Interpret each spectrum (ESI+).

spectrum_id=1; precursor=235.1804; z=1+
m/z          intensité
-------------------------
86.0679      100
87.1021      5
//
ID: Tentative composition C14H23N2O+. Much of the strong signal is not assigned to this ion. Observed at 340 s. Collision energy 35.

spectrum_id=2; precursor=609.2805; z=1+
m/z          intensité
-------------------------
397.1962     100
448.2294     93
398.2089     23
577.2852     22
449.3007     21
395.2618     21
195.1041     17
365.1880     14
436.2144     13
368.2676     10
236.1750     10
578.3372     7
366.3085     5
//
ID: [M+H]+ of C33H40N2O9; best candidate, uncertain: Reserpine, COC(=O)C1C2CC3c4[nH]c5cc(OC)ccc5c4CCN3CC2CC(OC(=O)c2cc(OC)c(OC)c(OC)c2)C1OC. This scan alone may not settle the call. Observed at 305 s. Collision energy 35.
Possible structures for C33H40N2O9 [M+H]+ (probability): Reserpine, COC(=O)C1C2CC3c4[nH]c5cc(OC)ccc5c4CCN3CC2CC(OC(=O)c2cc(OC)c(OC)c(OC)c2)C1OC: 0.52 | Methoserpidine, COC(=O)C1C2CC3c4[nH]c5ccc(OC)cc5c4CCN3CC2CC(OC(=O)c2cc(OC)c(OC)c(OC)c2)C1OC: 0.11 | none of these: 0.37

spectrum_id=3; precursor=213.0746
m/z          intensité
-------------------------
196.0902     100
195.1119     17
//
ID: Tentative composition C6H14KN4O2+. Another ion of the same compound would help confirm this. Much of the strong signal is not assigned to this ion. Observed at 338 s. Collision energy 35.

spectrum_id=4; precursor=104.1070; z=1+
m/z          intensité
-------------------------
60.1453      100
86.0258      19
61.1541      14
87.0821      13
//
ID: Tentative composition C5H14NO+. This scan alone may not settle the call. Much of the strong signal is not assigned to this ion. Observed at 354 s. Collision energy 35.

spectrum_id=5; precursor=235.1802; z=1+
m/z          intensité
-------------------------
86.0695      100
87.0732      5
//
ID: Tentative composition C14H23N2O+. Much of the strong signal is not assigned to this ion. Observed at 273 s. Collision energy 35.

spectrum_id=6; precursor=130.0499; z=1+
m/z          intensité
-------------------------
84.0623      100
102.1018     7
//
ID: Ion formula C5H8NO3+; adduct and structure open. This scan alone may not settle the call. Much of the strong signal is not assigned to this ion. Observed at 353 s. Collision energy 35.

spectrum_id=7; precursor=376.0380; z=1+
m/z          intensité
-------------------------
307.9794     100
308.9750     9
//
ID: Likely inorganic or metal-containing ion. Observed at 314 s. Collision energy 35.

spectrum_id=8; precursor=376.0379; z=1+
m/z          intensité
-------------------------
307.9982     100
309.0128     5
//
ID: [M+H]+ of C15H16Cl3N3O2; best candidate, uncertain: Prochloraz, CCCN(CCOc1c(Cl)cc(Cl)cc1Cl)C(=O)n1ccnc1. Observed at 281 s. Collision energy 35.
Possible structures for C15H16Cl3N3O2 [M+H]+ (probability): Prochloraz, CCCN(CCOc1c(Cl)cc(Cl)cc1Cl)C(=O)n1ccnc1: 0.60 | none of these: 0.40

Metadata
Organism listed for the study: Cucurbita maxima
Mass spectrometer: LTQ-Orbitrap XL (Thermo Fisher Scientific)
This injection: tissue: fruit; treatment: raw; isolate: KDRI2022_SE67_CM0001; organism: Cucurbita maxima
Study: LC-MS analysis of boiled squash
Repository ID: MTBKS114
